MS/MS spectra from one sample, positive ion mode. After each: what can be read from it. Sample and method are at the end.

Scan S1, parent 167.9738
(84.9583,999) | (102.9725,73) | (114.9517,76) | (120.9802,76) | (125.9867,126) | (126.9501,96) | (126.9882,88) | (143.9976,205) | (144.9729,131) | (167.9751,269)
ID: Reads as inorganic or metal-containing ion. Estimated probability 0.80. RT = 1.3 min

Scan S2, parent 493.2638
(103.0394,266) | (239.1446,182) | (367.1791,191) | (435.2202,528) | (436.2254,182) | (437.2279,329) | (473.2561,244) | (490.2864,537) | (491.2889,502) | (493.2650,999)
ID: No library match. No confident formula. Neutral losses: HF to 473.2561. Small ions: 103.0394 C4H7O3+. RT = 2.8 min

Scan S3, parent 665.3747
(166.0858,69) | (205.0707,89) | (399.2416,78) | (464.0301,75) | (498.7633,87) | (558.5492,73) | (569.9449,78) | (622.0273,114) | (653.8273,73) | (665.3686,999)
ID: Best ion formula, uncertain: C32H57O14+. A better scan would help confirm this. RT = 4.1 min

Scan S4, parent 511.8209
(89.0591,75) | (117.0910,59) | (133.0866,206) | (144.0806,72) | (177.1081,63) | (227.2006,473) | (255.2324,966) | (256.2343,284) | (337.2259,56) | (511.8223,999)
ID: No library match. No confident formula. Small ions: 144.0806 C10H10N+, 89.0591 C4H9O2+. RT = 6.7 min

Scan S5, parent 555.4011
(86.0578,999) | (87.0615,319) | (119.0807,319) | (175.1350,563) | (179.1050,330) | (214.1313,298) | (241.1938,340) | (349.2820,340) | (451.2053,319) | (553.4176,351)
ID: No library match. No confident formula. Small ions: 119.0807 C4H11N2O2+. RT = 8.5 min

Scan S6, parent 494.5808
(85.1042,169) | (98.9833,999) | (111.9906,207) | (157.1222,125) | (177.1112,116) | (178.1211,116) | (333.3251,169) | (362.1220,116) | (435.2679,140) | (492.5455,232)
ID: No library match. No confident formula. Small ions: 157.1222 C9H17O2+. RT = 8.8 min

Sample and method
Organism or sample type: Homo sapiens
MS platform: maXis
Study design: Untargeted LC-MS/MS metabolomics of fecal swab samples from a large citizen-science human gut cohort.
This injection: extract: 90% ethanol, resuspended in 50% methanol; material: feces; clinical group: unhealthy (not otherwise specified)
Dataset: AmericanGut3K dataset
Tags: Fecal
